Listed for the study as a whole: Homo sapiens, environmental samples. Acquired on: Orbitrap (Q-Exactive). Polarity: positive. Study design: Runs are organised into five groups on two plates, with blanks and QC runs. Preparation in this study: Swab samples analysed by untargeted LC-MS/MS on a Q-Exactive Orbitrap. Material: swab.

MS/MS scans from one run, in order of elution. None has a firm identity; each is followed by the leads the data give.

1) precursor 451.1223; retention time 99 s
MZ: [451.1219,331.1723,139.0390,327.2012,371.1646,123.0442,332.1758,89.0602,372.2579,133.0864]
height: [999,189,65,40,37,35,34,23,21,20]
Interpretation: Fragments with one fitting formula: 139.0390 C7H7O3+, 133.0864 C6H13O3+, 123.0442 C7H7O2+, 89.0602 C4H9O2+.

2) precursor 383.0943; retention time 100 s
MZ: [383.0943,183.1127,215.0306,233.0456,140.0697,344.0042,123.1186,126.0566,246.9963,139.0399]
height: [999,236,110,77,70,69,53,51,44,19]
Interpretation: Best ion formula, uncertain: C15H20NaO10+. A better scan would help confirm this.

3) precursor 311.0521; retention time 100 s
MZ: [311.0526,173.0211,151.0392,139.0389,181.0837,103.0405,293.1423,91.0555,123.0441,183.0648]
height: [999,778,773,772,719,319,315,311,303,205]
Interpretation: Best ion formula, uncertain: C15H12NaO6+. Another ion of the same compound would help confirm this. Estimated probability 0.88.
Peaks:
  123.0441: C7H7O2+
  139.0389: C7H7O3+
  151.0392: C8H7O3+
  173.0211: C8H6NaO3+
  311.0526: C15H12NaO6+ (precursor)

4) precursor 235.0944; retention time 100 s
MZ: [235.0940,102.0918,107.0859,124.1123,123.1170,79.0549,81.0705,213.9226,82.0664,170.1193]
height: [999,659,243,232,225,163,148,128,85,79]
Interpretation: Ion formula C11H16NaO4+; adduct and structure open. A better scan would help confirm this.

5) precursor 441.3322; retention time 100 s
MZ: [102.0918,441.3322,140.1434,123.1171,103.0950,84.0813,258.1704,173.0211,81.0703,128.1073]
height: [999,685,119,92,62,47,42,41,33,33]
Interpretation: Likely formula C24H44N2O5 ([M+H]+, ion C24H45N2O5+). Class: Piperidines. Estimated probability 0.90.
Chance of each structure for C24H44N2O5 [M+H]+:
  CC1(C)CC(OC(=O)CCC(=O)OC2CC(C)(C)N(CCO)C(C)(C)C2)CC(C)(C)N1 (in silico): 16%
  other: 84%
Peaks:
  84.0813: C5H10N+
  102.0918: C5H12NO+
  123.1171: C9H15+
  140.1434: C9H18N+
  258.1704: C13H24NO4+
  441.3322: C24H45N2O5+ (precursor)

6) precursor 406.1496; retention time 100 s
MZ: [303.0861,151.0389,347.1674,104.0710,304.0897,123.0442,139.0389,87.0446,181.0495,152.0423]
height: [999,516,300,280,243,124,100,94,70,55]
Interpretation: Likely formula C20H23NO8 ([M+H]+, ion C20H24NO8+). Estimated probability 0.75.
Chance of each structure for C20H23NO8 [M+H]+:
  O=C(O)CCCNCc1c(O)cc(O)c2c1OC(c1ccc(O)c(O)c1)C(O)C2 (in silico): 14%
  other: 86%
Peaks:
  87.0446: C4H7O2+
  104.0710: C4H10NO2+
  123.0442: C7H7O2+
  139.0389: C7H7O3+
  151.0389: C8H7O3+
  181.0495: C9H9O4+
  303.0861: C16H15O6+

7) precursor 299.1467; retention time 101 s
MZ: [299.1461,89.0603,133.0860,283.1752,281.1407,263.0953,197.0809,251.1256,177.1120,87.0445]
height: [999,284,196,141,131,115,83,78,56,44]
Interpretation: Fragments with one fitting formula: 133.0860 C6H13O3+, 89.0603 C4H9O2+, 87.0445 C4H7O2+. Often a marker: 133.0860 (polyethylene glycol unit), 89.0603 (polyethylene glycol unit); isomers are possible.

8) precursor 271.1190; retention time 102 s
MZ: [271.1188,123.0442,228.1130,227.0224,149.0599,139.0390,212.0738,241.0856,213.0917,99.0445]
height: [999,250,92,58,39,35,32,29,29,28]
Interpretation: Formula candidates: C14H15N4O2+, score 0.49. Mass differences fit HNCO to 228.1130. Fragments with one fitting formula: 139.0390 C7H7O3+, 123.0442 C7H7O2+, 99.0445 C5H7O2+.

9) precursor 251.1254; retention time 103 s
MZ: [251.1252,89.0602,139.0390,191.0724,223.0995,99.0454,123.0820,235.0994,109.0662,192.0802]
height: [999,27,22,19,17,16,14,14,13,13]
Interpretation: Best ion formula, uncertain: C12H20NaO4+. A better scan would help confirm this.

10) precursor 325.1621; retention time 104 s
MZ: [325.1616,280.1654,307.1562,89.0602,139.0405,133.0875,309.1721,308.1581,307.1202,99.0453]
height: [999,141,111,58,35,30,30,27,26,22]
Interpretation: Likely formula C15H26O6 ([M+Na]+, ion C15H26NaO6+).

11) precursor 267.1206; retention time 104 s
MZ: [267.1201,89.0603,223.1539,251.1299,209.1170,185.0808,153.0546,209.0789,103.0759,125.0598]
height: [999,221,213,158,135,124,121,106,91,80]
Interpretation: Best ion formula, uncertain: C12H20NaO5+. A better scan would help confirm this.

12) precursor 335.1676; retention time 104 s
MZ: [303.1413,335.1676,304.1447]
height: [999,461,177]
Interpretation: Best ion formula, uncertain: C13H28NaO8+. Another ion of the same compound would help confirm this. Estimated probability 0.50.
Peaks:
  303.1413: C12H24NaO7+ loss of CH4O
  335.1676: C13H28NaO8+ (precursor)

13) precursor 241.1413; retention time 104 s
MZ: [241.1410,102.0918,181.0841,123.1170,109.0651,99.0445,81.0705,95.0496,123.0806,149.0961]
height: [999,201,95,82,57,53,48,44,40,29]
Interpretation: Best ion formula, uncertain: C11H22NaO4+. A better scan would help confirm this. Estimated probability 0.80.
Peaks:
  81.0705: C6H9+
  95.0496: C6H7O+
  99.0445: C5H7O2+
  109.0651: C7H9O+
  123.1170: C9H15+
  149.0961: C10H13O+ loss of CH9NaO3
  181.0841: C8H14NaO3+ loss of C3H8O
  241.1410: C11H22NaO4+ (precursor)

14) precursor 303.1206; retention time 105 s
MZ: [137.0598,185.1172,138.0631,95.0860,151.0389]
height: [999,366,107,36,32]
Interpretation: Formula candidates: C15H20NaO5+, score 0.15.

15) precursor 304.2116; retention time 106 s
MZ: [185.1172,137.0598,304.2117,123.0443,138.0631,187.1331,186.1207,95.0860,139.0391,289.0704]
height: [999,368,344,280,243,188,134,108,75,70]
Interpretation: Best ion formula, uncertain: C15H30NO5+. Another ion of the same compound would help confirm this. Estimated probability 0.64.
Peaks:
  95.0860: C7H11+
  123.0443: C7H7O2+
  137.0598: C8H9O2+
  139.0391: C7H7O3+
  185.1172: C10H17O3+
  187.1331: C10H19O3+
  304.2117: C15H30NO5+ (precursor)

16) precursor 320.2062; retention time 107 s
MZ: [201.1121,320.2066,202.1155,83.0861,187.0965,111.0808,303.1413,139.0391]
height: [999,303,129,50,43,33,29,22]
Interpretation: Best ion formula, uncertain: C15H30NO6+. Another ion of the same compound would help confirm this. Estimated probability 0.72.
Peaks:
  83.0861: C6H11+
  187.0965: C9H15O4+
  201.1121: C10H17O4+
  320.2066: C15H30NO6+ (precursor)

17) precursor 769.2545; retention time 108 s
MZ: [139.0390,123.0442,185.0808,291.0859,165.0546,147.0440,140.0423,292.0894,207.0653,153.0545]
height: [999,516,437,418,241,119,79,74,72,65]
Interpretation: Best ion formula, uncertain: C35H45O19+. Estimated probability 0.67.
Peaks:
  123.0442: C7H7O2+
  139.0390: C7H7O3+
  147.0440: C9H7O2+
  153.0545: C8H9O3+
  165.0546: C9H9O3+
  185.0808: C9H13O4+
  207.0653: C11H11O4+
  291.0859: C15H15O6+

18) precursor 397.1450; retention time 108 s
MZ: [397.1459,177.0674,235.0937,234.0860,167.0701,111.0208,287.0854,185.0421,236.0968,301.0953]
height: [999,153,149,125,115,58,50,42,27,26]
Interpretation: Best ion formula, uncertain: C17H26NaO9+. A better scan would help confirm this. Estimated probability 0.67.
Peaks:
  167.0701: C9H11O3+
  185.0421: C6H10NaO5+
  234.0860: C11H15NaO4+•
  235.0937: C11H16NaO4+
  397.1459: C17H26NaO9+ (precursor)

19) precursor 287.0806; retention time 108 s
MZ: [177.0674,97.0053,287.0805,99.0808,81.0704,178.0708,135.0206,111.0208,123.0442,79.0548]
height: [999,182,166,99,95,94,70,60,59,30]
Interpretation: Likely CCC1(COP(C)(=O)OC)COP(C)(=O)OC1 (C9H20O6P2, [M+H]+). Estimated probability 0.77.
Chance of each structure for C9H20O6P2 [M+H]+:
  CCC1(COP(C)(=O)OC)COP(C)(=O)OC1: 77%
  other: 23%
Peaks:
  81.0704: C6H9+
  97.0053: CH6O3P+
  99.0808: C6H11O+
  111.0208: C2H8O3P+
  123.0442: C7H7O2+
  135.0206: C4H8O3P+
  177.0674: C7H14O3P+ (piece *CC1(CC)COP(C)(=O)OC1)
  287.0805: C9H21O6P2+ (precursor)

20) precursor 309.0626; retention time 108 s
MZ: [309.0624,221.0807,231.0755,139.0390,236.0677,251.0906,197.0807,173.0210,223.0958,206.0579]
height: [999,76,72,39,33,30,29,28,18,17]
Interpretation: Best ion formula, uncertain: C9H20NaO6P2+. Another ion of the same compound would help confirm this.

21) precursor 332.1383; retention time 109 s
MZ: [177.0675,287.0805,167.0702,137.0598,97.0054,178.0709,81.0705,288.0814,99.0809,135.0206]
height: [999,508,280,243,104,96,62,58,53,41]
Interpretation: Formula candidates: C11H28NO6P2+, score 0.09. Mass differences fit C2H7N to 287.0805. Fragments with one fitting formula: 99.0809 C6H11O+, 81.0705 C6H9+.

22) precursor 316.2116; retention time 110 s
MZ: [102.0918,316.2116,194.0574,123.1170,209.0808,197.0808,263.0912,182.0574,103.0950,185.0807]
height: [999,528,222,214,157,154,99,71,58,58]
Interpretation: Likely formula C16H29NO5 ([M+H]+, ion C16H30NO5+). Estimated probability 0.80.
Chance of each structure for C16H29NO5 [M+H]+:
  COC(=O)CCC(=O)OCCN1C(C)(C)CC(O)CC1(C)C: 13%
  other: 87%
Peaks:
  102.0918: C5H12NO+
  123.1170: C9H15+
  185.0807: C9H13O4+
  316.2116: C16H30NO5+ (precursor)

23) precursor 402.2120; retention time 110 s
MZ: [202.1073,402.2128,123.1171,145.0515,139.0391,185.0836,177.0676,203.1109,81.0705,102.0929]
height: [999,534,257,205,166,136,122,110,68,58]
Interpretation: Likely formula C19H31NO8 ([M+H]+, ion C19H32NO8+). Estimated probability 0.90.
Chance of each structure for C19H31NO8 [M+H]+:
  CC1(C)CC(OC(=O)CCC(=O)O)CC(C)(C)N1CCOC(=O)CCC(=O)O (in silico): 21%
  other: 79%
Peaks:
  81.0705: C6H9+
  123.1171: C9H15+
  139.0391: C7H7O3+
  145.0515: C9H7NO+•
  185.0836: C12H11NO+•
  202.1073: C9H16NO4+
  402.2128: C19H32NO8+ (precursor)

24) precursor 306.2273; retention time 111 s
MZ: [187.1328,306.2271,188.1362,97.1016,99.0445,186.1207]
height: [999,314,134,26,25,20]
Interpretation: Best ion formula, uncertain: C15H32NO5+. A better scan would help confirm this. Estimated probability 0.75.
Peaks:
  187.1328: C10H19O3+
  306.2271: C15H32NO5+ (precursor)

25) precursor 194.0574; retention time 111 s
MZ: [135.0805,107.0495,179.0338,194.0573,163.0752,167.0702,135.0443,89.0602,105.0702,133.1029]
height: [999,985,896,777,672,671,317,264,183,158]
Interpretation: Fragments with one fitting formula: 89.0602 C4H9O2+. Often a marker: 89.0602 (polyethylene glycol unit); isomers are possible.

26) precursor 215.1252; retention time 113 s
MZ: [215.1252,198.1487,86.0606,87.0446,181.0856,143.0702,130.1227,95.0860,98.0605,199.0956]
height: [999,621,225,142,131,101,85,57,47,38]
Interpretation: Unassigned.

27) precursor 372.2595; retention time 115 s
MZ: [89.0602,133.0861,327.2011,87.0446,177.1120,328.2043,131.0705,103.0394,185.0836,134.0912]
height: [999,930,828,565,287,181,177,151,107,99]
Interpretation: Likely formula C16H34O8 ([M+NH4]+, ion C16H38NO8+). Estimated probability 0.84.
Chance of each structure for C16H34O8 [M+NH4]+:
  CCOCCOCCOCCOCCOCCOCCOCCO: 30%
  CCC(O)COCCOCCOCCOCCOCCOCCO: 5%
  other: 65%
Peaks:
  87.0446: C4H7O2+
  89.0602: C4H9O2+
  103.0394: C4H7O3+
  131.0705: C6H11O3+
  133.0861: C6H13O3+
  177.1120: C8H17O4+
  327.2011: C14H31O8+ loss of C2H7N

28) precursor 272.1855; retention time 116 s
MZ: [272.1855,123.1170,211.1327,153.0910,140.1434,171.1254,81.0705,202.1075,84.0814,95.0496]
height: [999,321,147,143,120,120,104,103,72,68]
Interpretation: Best ion formula, uncertain: C14H26NO4+. Estimated probability 0.81.
Peaks:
  81.0705: C6H9+
  84.0814: C5H10N+
  95.0496: C6H7O+
  123.1170: C9H15+
  140.1434: C9H18N+
  153.0910: C9H13O2+
  202.1075: C9H16NO4+ loss of C5H10
  211.1327: C12H19O3+ loss of C2H7NO
  272.1855: C14H26NO4+ (precursor)

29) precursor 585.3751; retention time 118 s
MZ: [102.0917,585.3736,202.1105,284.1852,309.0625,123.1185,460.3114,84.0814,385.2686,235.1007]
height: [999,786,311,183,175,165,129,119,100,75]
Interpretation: Best ion formula, uncertain: C30H53N2O9+. Estimated probability 0.69.
Chance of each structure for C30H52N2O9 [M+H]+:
  CC1(C)CC(OC(=O)CCC(=O)OC2CC(C)(C)N(CCOC(=O)CCC(=O)O)C(C)(C)C2)CC(C)(C)N1CCO (in silico): 10%
  other: 90%
Peaks:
  84.0814: C5H10N+
  102.0917: C5H12NO+
  202.1105: C12H14N2O+•
  284.1852: C15H26NO4+
  385.2686: C20H37N2O5+
  585.3736: C30H53N2O9+ (precursor)

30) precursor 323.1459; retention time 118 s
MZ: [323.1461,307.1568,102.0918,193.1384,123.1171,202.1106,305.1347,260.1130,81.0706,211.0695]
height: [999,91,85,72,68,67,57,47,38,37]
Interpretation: Mass differences fit H2O to 305.1347. Fragments with one fitting formula: 123.1171 C9H15+, 102.0918 C5H12NO+, 81.0706 C6H9+.
